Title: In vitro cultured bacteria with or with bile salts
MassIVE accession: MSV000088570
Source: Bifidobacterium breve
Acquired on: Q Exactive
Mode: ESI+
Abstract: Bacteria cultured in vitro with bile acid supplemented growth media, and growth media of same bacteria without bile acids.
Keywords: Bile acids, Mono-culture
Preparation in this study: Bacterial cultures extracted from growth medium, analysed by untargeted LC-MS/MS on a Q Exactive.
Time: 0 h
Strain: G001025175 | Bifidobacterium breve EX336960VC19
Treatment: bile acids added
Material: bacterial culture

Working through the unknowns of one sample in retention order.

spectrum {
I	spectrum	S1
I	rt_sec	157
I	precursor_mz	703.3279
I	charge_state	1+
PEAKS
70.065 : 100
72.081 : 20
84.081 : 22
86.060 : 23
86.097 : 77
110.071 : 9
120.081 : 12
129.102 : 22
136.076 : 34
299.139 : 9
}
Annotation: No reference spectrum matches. No confident formula. Low-mass fragments fit 136.076 C8H10NO+, 86.097 C5H12N+, 86.060 C4H8NO+, 84.081 C5H10N+, 70.065 C4H8N+. Possible markers: 136.076 (tyrosine immonium), 86.097 (leucine or isoleucine immonium), 84.081 (lysine or pipecolate immonium).

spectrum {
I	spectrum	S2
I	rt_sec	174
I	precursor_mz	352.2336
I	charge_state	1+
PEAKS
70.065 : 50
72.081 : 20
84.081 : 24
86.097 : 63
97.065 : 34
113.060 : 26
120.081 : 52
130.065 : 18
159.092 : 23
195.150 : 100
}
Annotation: The ion is C16H34NO7+. This scan alone may not settle the call.

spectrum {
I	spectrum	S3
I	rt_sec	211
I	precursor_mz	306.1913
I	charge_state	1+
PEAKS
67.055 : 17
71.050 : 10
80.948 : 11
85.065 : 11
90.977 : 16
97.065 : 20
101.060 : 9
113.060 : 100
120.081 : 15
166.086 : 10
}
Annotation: Ion formula probably C14H28NO6+.

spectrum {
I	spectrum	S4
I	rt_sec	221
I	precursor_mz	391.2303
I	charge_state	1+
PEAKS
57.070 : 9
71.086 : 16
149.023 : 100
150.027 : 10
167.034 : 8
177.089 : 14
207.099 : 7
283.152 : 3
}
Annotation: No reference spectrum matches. Candidate ion formulas, none certain: C17H36NaO8+, score 0.43. Low-mass fragments fit 71.086 C5H11+, 57.070 C4H9+.
